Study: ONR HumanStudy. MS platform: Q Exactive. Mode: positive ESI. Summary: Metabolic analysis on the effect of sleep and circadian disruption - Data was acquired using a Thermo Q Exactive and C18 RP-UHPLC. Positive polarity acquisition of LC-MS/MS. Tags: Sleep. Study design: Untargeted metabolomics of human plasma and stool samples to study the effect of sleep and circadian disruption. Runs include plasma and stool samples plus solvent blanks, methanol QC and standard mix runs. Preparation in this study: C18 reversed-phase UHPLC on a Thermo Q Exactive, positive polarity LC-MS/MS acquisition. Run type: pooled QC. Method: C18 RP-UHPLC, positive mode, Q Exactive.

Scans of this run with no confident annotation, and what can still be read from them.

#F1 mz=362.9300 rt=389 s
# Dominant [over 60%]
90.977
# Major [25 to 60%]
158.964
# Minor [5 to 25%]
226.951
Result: Reads as salt cluster ion (C2H9O10SNa6+). Estimated probability 0.97.

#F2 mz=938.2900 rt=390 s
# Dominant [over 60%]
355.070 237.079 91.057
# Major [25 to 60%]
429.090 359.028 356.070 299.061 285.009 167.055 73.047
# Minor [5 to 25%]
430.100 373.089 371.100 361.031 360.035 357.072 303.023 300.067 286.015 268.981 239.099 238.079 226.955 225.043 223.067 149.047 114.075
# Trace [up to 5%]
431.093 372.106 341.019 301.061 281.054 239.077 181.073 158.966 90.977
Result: Likely siloxane background ion. Estimated probability 0.95.

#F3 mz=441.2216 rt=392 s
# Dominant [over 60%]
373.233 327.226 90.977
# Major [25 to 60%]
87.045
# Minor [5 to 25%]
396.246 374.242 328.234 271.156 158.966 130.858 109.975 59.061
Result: No confident match or formula.

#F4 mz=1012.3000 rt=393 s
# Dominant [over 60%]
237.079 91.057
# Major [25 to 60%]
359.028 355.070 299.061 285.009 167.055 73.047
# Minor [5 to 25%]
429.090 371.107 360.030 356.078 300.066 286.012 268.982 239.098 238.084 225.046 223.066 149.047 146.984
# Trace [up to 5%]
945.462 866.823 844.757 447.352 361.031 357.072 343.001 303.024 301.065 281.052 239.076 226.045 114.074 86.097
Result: Likely siloxane background ion. Estimated probability 0.95.

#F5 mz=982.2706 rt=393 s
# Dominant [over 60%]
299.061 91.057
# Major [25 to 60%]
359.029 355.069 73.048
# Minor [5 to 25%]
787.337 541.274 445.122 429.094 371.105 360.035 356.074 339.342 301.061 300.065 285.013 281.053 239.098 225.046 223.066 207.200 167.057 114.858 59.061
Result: Likely siloxane background ion. Estimated probability 0.95.

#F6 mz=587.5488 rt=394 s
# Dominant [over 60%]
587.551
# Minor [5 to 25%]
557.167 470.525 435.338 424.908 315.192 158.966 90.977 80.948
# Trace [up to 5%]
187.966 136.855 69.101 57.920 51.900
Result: The ion is C36H72N2NaO2+. This ion alone may not settle the call.

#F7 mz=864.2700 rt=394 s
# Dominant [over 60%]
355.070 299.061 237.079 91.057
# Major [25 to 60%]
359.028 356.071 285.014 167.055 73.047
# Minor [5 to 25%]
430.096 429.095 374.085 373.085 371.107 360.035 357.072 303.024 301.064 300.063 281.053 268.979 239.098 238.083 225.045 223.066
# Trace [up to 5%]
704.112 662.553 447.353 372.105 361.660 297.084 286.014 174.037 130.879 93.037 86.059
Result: Likely siloxane background ion. Estimated probability 0.95.

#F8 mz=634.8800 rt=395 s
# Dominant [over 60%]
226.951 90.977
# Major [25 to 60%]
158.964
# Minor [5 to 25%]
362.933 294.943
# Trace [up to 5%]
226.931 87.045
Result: Likely inorganic or metal-containing ion. Estimated probability 0.80.

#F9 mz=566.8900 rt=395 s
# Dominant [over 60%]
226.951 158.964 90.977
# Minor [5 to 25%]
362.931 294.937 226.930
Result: Likely inorganic or metal-containing ion. Estimated probability 0.80.

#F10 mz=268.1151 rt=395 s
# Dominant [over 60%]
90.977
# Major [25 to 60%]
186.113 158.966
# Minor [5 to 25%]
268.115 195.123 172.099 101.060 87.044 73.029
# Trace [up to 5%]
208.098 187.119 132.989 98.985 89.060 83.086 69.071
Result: Unknown.

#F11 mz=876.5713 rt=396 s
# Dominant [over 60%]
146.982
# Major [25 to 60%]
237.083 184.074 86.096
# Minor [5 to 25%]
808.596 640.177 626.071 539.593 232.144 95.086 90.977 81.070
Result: Not annotated.

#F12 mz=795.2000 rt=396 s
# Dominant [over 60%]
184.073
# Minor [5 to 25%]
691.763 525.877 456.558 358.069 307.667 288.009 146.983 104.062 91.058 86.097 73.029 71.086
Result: Unassigned.

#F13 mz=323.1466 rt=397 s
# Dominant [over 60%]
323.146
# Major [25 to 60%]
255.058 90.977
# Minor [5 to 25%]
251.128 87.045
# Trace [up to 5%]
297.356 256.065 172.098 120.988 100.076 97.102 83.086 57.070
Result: No confident match or formula.

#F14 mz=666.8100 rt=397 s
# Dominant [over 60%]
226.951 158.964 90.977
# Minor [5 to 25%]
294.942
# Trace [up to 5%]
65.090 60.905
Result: Likely inorganic or metal-containing ion. Estimated probability 0.80.

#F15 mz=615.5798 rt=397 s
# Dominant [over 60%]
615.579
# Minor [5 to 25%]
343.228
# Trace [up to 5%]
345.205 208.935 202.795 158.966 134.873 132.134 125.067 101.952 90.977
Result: The ion is C38H76N2NaO2+. This ion alone may not settle the call.

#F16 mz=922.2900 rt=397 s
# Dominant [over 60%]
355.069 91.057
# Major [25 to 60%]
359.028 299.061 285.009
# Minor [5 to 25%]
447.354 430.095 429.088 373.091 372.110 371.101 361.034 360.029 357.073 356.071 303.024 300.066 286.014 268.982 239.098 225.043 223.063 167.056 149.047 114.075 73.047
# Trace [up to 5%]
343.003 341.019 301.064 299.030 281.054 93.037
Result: Likely siloxane background ion. Estimated probability 0.95.
